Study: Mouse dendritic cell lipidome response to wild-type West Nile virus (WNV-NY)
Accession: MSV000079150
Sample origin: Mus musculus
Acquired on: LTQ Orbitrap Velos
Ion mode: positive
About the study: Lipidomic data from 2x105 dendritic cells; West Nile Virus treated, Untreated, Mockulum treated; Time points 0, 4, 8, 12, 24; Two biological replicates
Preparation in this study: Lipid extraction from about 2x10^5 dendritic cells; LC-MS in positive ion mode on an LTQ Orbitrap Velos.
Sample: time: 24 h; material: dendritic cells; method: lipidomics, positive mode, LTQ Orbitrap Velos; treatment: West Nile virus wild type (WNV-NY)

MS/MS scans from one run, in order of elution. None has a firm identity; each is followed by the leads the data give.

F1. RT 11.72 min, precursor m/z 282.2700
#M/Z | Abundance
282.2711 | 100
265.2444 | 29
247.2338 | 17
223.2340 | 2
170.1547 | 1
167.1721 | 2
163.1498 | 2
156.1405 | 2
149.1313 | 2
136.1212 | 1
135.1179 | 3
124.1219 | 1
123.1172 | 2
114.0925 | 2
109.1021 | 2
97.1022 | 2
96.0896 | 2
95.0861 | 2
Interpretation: Losses from the precursor: NH3 to 265.2444.

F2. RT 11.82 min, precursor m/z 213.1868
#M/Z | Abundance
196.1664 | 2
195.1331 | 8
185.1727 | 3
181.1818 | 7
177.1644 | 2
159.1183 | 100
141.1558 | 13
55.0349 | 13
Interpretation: Ion formula C13H25O2+; adduct and structure open. This scan alone may not settle the call. Some main peaks are unassigned, so the spectrum may be mixed.

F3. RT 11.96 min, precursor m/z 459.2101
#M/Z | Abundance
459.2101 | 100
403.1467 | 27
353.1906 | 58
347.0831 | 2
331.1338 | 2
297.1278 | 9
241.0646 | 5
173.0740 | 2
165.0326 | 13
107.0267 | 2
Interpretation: Ranked ion formulas (unconfirmed): C22H37O6P2+ (100% of fragment height). Losses from the precursor: C4H8 to 403.1467.

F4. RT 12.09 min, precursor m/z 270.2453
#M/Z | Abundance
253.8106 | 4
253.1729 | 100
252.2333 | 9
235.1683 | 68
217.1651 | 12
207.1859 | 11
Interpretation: Ion formula C16H32NO2+; adduct and structure open. This scan alone may not settle the call. Some main peaks are unassigned, so the spectrum may be mixed.

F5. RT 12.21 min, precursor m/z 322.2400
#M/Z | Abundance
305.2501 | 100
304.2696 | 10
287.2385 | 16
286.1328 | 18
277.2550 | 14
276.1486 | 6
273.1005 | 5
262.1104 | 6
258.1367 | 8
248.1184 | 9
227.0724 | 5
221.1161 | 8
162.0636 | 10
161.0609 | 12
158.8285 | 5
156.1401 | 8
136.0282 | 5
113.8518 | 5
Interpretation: Ion formula C19H32NO3+; adduct and structure open. This scan alone may not settle the call.

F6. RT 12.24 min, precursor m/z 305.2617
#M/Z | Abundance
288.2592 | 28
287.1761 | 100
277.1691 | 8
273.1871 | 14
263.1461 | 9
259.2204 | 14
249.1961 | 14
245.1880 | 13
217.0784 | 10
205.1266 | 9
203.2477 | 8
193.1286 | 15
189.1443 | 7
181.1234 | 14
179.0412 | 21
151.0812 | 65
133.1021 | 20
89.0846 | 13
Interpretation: Losses from the precursor: C2H6O to 259.2204.

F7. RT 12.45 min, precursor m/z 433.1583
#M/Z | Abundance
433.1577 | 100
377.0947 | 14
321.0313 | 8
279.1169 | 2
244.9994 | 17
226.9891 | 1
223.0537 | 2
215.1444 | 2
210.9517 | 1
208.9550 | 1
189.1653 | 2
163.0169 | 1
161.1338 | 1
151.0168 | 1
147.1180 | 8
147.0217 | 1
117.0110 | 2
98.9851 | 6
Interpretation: Losses from the precursor: C4H8 to 377.0947. By mass alone: 161.1338 C12H17+, 147.1180 C11H15+.

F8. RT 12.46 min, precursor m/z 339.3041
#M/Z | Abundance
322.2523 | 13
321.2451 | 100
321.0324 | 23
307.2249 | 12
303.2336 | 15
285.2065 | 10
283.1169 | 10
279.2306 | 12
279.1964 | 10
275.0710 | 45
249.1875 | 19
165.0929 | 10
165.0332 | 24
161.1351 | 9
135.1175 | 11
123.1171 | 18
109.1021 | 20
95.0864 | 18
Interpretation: By mass alone: 135.1175 C10H15+, 109.1021 C8H13+, 95.0864 C7H11+.

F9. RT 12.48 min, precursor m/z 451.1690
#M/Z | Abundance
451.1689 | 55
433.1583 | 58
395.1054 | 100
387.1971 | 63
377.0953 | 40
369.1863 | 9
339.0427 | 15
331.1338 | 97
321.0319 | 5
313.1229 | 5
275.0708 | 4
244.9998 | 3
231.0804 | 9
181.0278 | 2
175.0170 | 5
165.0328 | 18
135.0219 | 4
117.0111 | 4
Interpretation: Ranked ion formulas (unconfirmed): C19H33O8P2+ (100% of fragment height). Losses from the precursor: H2O to 433.1583, C4H8 to 395.1054.

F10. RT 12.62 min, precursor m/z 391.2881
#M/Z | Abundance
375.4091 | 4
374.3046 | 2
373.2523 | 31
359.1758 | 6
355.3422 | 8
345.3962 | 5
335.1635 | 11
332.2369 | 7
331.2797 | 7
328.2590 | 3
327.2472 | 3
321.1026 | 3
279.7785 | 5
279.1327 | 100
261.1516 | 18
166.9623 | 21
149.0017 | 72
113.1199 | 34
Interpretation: Ion formula C24H39O4+; adduct and structure open. This scan alone may not settle the call. Some main peaks are unassigned, so the spectrum may be mixed.

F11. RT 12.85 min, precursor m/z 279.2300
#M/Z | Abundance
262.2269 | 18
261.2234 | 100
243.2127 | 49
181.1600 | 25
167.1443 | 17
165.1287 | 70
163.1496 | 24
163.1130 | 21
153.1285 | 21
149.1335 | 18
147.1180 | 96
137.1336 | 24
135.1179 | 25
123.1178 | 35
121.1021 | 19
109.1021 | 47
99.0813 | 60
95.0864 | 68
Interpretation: By mass alone: 99.0813 C6H11O+.

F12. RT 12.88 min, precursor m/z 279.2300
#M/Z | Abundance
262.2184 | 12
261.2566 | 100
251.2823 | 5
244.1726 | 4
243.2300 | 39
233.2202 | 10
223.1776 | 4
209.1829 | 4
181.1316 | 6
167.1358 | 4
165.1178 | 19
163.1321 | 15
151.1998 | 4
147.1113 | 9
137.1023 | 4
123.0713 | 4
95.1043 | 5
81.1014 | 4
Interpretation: Ion formula probably C13H31N2O4+. This scan alone may not settle the call. Some main peaks are unassigned, so the spectrum may be mixed.

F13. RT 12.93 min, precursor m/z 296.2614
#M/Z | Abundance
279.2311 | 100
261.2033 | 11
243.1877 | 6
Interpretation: Ion formula probably C18H34NO2+.

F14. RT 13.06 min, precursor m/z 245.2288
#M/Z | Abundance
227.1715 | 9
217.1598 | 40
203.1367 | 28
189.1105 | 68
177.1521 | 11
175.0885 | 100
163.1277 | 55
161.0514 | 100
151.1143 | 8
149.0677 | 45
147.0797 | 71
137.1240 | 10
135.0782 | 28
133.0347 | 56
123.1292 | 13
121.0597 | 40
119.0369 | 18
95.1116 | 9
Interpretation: Ion formula C18H29+; adduct and structure open. This scan alone may not settle the call. Some main peaks are unassigned, so the spectrum may be mixed.

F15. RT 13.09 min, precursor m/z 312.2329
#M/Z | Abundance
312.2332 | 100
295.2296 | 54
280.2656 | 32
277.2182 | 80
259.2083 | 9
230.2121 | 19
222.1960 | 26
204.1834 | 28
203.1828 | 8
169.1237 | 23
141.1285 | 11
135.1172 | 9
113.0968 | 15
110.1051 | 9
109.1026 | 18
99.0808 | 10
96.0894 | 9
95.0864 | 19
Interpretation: By mass alone: 141.1285 C9H17O+, 113.0968 C7H13O+, 109.1026 C8H13+, 95.0864 C7H11+.

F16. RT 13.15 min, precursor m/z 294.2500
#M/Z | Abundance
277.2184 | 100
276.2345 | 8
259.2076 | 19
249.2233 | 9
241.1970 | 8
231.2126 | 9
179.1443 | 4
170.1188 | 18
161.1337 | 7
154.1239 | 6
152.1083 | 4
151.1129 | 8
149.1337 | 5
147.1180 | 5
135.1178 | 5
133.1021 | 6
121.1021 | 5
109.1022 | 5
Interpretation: Unknown.

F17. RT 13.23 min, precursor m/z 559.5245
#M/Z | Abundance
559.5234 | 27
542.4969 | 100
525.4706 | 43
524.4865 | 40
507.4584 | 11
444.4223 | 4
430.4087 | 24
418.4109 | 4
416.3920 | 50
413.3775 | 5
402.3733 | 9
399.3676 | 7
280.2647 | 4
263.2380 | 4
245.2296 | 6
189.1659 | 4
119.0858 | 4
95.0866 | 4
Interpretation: Ion formula probably C36H67N2O2+.
Annotated peaks: 559.5234: C36H67N2O2+ precursor | 542.4969: C36H64NO2+ (NH3 lost) | 524.4865: C36H62NO+ (H2O + NH3 lost) | 444.4223: C30H54NO+ | 430.4087: C29H52NO+ | 416.3920: C28H50NO+ | 280.2647: C18H34NO+ | 263.2380: C18H31O+ | 189.1659: C14H21+ | 95.0866: C7H11+

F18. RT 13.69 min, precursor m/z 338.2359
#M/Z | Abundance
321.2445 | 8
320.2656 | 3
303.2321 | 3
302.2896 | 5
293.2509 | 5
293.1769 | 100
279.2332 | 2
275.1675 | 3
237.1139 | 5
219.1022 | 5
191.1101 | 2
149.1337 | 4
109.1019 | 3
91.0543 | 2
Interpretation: Ion formula probably C19H32NO4+.
Annotated peaks: 293.1769: C17H25O4+ (C2H7N lost) | 237.1139: C13H17O4+ | 149.1337: C11H17+

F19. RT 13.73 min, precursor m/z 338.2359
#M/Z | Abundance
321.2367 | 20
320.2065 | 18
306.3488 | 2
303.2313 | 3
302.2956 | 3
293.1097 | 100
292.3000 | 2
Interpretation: Ion formula probably C19H32NO4+. This scan alone may not settle the call. Some main peaks are unassigned, so the spectrum may be mixed.

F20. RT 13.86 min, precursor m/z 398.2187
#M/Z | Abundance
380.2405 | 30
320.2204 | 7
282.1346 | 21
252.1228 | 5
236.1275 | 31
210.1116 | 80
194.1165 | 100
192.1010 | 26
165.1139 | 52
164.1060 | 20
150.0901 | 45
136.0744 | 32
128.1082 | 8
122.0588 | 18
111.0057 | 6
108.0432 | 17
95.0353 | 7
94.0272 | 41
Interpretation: Ranked ion formulas (unconfirmed): C18H31F3NO5+ (87% of fragment height). By mass alone: 128.1082 C7H14NO+.

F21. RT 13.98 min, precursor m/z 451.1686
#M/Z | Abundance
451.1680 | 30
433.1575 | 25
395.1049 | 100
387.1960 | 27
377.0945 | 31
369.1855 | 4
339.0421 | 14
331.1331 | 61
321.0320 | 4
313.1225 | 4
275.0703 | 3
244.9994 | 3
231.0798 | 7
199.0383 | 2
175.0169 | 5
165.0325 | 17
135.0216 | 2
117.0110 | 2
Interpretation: Ranked ion formulas (unconfirmed): C19H33O8P2+ (100% of fragment height); C24H29NaO5P+ (100% of fragment height). The first would be C19H32O8P2 as [M+H]+. If C19H33O8P2+: assigned ions: 433.1575 C19H31O7P2+, 395.1049 C15H25O8P2+, 377.0945 C15H23O7P2+, 369.1855 C19H30O5P+, 339.0421 C11H17O8P2+, 321.0320 C11H15O7P2+, 313.1225 C15H22O5P+, 231.0798 C10H16O4P+, 175.0169 C6H8O4P+, 165.0325 C5H10O4P+. Losses from the precursor: H2O to 433.1575, C4H8 to 395.1049.

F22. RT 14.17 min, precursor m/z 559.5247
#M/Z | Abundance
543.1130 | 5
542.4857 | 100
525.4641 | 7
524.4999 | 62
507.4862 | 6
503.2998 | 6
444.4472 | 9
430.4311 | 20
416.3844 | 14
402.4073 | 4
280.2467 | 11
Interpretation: Ion formula probably C36H67N2O2+. This scan alone may not settle the call.

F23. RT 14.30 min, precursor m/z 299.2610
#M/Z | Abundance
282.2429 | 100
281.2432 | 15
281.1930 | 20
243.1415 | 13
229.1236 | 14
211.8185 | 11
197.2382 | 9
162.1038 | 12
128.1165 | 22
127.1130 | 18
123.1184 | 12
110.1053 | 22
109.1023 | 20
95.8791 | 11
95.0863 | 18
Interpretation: Ion formula probably C18H35O3+.

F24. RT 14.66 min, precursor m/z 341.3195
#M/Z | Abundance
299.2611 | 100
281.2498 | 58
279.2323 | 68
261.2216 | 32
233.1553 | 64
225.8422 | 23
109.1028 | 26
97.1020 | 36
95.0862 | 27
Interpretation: By mass alone: 97.1020 C7H13+, 95.0862 C7H11+.

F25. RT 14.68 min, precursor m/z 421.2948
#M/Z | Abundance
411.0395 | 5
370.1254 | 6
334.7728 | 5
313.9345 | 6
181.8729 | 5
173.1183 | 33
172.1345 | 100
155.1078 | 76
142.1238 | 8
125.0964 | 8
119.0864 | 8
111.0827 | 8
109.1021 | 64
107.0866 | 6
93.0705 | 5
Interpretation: Ranked ion formulas (unconfirmed): C20H41N2O7+ (71% of fragment height). By mass alone: 172.1345 C9H18NO2+, 155.1078 C9H15O2+, 142.1238 C8H16NO+, 119.0864 C9H11+, 109.1021 C8H13+, 107.0866 C8H11+, 93.0705 C7H9+.
